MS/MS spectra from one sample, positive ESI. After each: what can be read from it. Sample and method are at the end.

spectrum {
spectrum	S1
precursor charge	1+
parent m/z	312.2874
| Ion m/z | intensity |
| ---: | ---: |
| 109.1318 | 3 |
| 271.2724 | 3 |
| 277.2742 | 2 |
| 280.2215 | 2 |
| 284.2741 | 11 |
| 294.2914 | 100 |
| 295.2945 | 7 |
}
Tentative composition C19H38NO2+. Much of the strong signal is not assigned to this ion. Retention time: 21.9 min.

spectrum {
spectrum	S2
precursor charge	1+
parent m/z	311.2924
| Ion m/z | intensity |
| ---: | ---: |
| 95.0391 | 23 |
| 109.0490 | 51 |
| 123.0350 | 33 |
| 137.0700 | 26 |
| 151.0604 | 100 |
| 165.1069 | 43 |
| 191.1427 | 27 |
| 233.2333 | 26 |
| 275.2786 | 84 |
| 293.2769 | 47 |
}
Tentative composition C20H39O2+. Much of the strong signal is not assigned to this ion. Retention time: 19.2 min.

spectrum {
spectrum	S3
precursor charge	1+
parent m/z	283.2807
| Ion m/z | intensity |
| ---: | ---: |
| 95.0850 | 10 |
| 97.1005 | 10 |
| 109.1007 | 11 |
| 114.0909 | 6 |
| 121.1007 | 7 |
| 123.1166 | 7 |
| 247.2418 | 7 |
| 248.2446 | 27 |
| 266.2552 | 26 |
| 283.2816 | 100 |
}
Ion formula C18H36NO+; adduct and structure open. Likely class: Fatty Acyls. The selected precursor is its M+1 isotope peak. Retention time: 21.5 min.

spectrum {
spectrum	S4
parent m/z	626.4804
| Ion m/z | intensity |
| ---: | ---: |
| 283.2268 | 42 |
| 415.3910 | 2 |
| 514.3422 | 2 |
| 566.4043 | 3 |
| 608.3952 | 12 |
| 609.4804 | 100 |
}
Candidate ion formulas, none certain: C32H68NO10+ (score 0.34, explains 51%). Retention time: 24.2 min.

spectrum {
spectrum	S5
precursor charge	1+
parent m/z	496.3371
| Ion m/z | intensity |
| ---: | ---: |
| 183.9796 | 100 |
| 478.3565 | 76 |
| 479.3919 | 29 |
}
Tentative composition C24H51NO7P+. Much of the strong signal is not assigned to this ion. Retention time: 17.7 min.

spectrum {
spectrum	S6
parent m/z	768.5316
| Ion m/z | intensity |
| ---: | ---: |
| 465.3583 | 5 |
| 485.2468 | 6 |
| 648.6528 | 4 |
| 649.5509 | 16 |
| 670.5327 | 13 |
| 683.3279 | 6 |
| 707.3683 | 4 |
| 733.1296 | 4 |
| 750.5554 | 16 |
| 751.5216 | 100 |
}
Tentative composition C39H76NO13+. The selected precursor is its M+2 isotope peak. Retention time: 15.7 min.

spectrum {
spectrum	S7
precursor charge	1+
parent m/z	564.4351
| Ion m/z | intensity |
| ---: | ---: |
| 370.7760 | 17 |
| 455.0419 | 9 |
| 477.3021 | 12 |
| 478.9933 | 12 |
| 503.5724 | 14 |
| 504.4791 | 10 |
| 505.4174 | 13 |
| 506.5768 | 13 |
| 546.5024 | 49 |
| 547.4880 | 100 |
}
Ion formula C30H63NO6P+; adduct and structure open. A better scan would help confirm this. Much of the strong signal is not assigned to this ion. Retention time: 33.0 min.

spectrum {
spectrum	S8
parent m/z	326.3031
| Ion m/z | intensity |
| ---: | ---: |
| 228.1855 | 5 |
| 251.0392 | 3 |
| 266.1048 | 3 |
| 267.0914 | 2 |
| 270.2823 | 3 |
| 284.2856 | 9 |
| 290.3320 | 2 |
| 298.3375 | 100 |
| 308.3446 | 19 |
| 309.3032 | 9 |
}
Ion formula C20H40NO2+; adduct and structure open. A better scan would help confirm this. Much of the strong signal is not assigned to this ion. Retention time: 20.3 min.

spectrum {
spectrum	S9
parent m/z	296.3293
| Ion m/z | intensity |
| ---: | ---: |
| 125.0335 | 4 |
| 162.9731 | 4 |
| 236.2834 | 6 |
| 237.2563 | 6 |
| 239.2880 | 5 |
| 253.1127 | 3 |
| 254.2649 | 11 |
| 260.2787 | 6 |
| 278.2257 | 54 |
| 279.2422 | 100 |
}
Tentative composition C20H42N+. Much of the strong signal is not assigned to this ion. Retention time: 27.4 min.

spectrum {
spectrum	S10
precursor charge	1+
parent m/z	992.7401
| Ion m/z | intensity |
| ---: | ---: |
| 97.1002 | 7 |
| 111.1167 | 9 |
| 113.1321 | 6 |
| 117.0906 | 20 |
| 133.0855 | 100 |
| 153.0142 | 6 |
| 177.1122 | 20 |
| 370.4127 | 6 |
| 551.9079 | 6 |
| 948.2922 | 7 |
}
Ion C50H106NO17+, likely [M+NH4]+ of C50H102O17; structure open. Retention time: 29.4 min.
Possible structures for C50H102O17 [M+NH4]+ (probability): CCCCCCCCCCCCCCCCCCOCCOCCOCCOCCOCCOCCOCCOCCOCCOCCOCCOCCOCCOCCOCCOCCO (0.50); CC(C)CCCCCCCCCCCCCCCOCCOCCOCCOCCOCCOCCOCCOCCOCCOCCOCCOCCOCCOCCOCCOCCO (0.05); none of these (0.45)

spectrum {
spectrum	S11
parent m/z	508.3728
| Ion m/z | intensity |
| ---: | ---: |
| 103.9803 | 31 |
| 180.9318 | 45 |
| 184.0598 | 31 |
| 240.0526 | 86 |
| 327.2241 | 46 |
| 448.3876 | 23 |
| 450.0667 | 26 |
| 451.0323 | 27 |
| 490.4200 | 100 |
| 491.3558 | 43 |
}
Tentative composition C26H55NO6P+. Retention time: 26.2 min.

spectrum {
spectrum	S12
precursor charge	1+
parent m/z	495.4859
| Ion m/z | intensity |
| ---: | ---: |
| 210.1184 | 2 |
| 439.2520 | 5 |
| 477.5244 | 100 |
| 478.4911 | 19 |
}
Ion formula C31H63N2O2+; adduct and structure open. A better scan would help confirm this. Much of the strong signal is not assigned to this ion. Retention time: 35.0 min.

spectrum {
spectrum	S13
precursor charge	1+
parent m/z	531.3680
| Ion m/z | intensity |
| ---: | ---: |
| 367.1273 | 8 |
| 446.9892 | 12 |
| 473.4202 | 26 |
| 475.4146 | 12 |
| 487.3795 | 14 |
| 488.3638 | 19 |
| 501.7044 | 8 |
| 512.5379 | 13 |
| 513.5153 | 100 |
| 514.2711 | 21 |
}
Precursor loses HNCO to 488.3638, CO2 to 487.3795. Retention time: 36.9 min.

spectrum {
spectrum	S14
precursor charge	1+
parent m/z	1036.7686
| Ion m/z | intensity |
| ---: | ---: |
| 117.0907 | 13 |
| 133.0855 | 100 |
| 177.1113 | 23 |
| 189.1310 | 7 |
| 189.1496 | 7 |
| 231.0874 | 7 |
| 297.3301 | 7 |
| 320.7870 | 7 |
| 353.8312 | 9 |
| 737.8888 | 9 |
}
By mass alone: 133.0855 C6H13O3+, 117.0907 C6H13O2+. Often a marker: 133.0855 (polyethylene glycol unit); isomers are possible. Retention time: 29.0 min.

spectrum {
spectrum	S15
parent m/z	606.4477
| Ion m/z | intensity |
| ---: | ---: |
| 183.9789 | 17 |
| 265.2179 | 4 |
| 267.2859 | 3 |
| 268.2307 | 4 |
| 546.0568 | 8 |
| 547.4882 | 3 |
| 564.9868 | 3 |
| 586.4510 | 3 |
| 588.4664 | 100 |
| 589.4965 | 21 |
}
Ion formula C32H65NO7P+; adduct and structure open. A better scan would help confirm this. Much of the strong signal is not assigned to this ion. Retention time: 36.5 min.

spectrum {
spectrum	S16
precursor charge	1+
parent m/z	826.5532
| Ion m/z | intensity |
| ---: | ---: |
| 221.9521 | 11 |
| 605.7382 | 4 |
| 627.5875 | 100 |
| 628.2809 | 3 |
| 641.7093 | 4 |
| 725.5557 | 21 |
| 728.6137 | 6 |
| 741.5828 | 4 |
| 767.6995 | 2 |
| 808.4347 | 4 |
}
Likely the lipid PS 37:1 (C43H82NO10P, [M+Na]+). This ion alone may not settle the call. Retention time: 23.4 min.

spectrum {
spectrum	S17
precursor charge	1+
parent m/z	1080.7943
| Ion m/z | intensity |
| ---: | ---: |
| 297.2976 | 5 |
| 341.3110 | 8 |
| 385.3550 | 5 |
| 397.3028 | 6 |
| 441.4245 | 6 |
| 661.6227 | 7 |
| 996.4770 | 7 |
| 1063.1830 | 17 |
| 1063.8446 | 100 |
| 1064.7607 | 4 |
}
Tentative composition C54H114NO19+. A better scan would help confirm this. Much of the strong signal is not assigned to this ion. Retention time: 28.7 min.

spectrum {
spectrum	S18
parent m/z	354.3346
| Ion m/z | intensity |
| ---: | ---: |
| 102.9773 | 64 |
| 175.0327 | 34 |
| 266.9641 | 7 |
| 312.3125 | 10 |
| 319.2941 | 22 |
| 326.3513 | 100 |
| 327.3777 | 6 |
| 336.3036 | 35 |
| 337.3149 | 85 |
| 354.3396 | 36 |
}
Ion formula C22H44NO2+; adduct and structure open. A better scan would help confirm this. Much of the strong signal is not assigned to this ion. Retention time: 23.5 min.

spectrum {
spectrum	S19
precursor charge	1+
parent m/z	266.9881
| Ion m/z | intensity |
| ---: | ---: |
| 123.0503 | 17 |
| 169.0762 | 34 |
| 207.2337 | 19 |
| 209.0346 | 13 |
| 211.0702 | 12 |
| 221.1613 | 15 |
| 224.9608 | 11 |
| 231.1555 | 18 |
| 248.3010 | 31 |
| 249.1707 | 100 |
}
Likely inorganic or metal-containing ion. A better scan would help confirm this. Retention time: 33.2 min.

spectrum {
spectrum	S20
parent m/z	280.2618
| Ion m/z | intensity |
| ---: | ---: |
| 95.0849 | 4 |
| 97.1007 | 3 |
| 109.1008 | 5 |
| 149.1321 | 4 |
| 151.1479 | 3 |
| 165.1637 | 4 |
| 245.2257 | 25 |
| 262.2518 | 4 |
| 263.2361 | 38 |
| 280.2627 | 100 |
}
Tentatively the lipid FA 18:2 amide (C18H33NO, [M+H]+). Retention time: 20.8 min.

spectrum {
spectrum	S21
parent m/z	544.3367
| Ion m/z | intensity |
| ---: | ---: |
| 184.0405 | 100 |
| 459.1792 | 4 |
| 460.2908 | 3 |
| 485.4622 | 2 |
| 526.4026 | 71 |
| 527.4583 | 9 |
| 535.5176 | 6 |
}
Tentative composition C28H51NO7P+. A better scan would help confirm this. Retention time: 15.7 min.

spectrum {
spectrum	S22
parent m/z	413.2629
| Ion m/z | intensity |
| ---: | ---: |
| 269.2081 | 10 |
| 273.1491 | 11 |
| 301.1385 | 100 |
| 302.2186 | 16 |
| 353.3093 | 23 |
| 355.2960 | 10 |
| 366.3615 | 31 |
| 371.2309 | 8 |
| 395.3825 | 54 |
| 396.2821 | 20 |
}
Tentative composition C24H38NaO4+. Retention time: 35.6 min.

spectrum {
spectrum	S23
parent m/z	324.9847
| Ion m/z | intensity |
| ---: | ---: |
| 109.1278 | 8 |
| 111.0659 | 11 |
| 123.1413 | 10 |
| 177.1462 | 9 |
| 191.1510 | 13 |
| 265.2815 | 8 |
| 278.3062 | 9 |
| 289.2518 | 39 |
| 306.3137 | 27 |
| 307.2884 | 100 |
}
By mass alone: 111.0659 C4H7N4+. Retention time: 27.5 min.

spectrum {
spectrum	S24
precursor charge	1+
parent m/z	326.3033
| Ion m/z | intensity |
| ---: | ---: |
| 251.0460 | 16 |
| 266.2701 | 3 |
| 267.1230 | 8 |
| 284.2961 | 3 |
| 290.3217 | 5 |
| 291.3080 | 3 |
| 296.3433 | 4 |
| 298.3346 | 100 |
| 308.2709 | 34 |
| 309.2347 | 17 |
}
Ion formula C20H40NO2+; adduct and structure open. Much of the strong signal is not assigned to this ion. Retention time: 21.6 min.

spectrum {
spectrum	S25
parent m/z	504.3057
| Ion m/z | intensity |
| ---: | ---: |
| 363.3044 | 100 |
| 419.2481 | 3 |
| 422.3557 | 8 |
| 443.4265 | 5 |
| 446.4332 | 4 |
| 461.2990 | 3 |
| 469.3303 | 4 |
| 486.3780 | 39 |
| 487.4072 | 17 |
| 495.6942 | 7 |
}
Ion C25H47NO7P+, likely [M+H]+ of C25H46NO7P; structure open. Likely class: Glycerophospholipids. A better scan would help confirm this. Retention time: 18.5 min.

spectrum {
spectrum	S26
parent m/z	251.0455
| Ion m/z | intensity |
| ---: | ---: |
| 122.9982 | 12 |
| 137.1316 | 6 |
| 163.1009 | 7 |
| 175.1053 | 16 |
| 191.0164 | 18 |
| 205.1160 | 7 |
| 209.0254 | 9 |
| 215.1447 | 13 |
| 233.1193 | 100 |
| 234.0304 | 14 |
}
Not annotated. Retention time: 23.9 min.

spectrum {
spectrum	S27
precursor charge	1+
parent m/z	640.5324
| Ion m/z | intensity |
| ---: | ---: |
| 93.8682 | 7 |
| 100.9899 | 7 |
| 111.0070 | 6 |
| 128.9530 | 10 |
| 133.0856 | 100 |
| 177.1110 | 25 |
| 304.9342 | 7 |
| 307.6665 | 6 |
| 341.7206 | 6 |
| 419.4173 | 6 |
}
Ion C34H74NO9+, likely [M+NH4]+ of C34H70O9; structure open. Retention time: 33.8 min.
Possible structures for C34H70O9 [M+NH4]+ (probability): CCCCCCCCCCCCCCCCCCOCCOCCOCCOCCOCCOCCOCCOCCO (0.49); CCCCCCCCCCOCCOCCOCCOCCOCCOCCOCCOCCOCCCCCCCC (0.04); none of these (0.47)

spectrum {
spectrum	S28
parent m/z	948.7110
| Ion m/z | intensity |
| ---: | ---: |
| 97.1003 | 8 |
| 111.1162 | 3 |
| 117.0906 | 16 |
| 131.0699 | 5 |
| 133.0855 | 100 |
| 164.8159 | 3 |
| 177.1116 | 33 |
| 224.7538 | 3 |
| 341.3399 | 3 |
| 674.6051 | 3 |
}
Fragments: 177.1116 C8H17O4+, 133.0855 C6H13O3+, 117.0906 C6H13O2+. [M+NH4]+ of C48H98O16; a weak lead is CCCCCCCCCCCCCCCCCCOCCOCCOCCOCCOCCOCCOCCOCCOCCOCCOCCOCCOCCOCCOCCO or something close to it. Likely class: Organooxygen compounds. Retention time: 29.7 min.
Possible structures for C48H98O16 [M+NH4]+ (probability): CCCCCCCCCCCCCCCCCCOCCOCCOCCOCCOCCOCCOCCOCCOCCOCCOCCOCCOCCOCCOCCO (0.61); none of these (0.39)

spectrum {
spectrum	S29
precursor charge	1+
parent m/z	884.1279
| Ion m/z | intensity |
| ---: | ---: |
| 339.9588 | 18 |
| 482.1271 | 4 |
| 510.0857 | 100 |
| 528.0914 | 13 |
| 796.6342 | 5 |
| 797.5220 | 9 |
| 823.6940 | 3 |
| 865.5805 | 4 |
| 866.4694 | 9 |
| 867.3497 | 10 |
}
Tentative composition C25H41N7O20P3S+. Retention time: 22.0 min.

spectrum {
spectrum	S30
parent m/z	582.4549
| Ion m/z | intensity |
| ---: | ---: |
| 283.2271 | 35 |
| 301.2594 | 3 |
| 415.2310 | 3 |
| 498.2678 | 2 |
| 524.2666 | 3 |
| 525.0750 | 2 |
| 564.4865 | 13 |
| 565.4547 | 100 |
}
Candidate ion formulas, none certain: C30H64NO9+ (score 0.23, explains 52%). Retention time: 24.7 min.

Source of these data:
Sample origin: Homo sapiens
Instrument: LTQ Orbitrap Velos
This injection: method: lipidomics, positive mode; treatment: MERS-CoV delta16 mutant infection; material: Calu-3 2B4 cells; time: 0 hours
Dataset: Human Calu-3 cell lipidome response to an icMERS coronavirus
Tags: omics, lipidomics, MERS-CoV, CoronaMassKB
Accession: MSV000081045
